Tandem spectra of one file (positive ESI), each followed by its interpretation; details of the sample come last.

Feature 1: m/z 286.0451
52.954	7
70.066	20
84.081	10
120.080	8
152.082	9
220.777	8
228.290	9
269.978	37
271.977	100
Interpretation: Reads as inorganic or metal-containing ion. A better scan would help confirm this. Estimated probability 0.78. tR 17.2 min.

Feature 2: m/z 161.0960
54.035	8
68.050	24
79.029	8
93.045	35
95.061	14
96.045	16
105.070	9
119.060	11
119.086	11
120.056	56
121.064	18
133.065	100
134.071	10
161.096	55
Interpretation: Best ion formula, uncertain: C11H13O+. tR 17.1 min.

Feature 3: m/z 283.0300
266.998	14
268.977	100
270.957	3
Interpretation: Reads as inorganic or metal-containing ion. Estimated probability 0.80. tR 17.4 min.

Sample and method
Species: Synechococcus elongatus
MS platform: Q Exactive HF
Preparation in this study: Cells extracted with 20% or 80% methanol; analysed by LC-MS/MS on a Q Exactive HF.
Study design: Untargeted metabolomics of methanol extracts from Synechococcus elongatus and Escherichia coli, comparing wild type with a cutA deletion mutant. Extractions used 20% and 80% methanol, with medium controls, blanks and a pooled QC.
Strain: PCC 7942
Extract: 80% methanol
Genotype: cutA knockout
Study: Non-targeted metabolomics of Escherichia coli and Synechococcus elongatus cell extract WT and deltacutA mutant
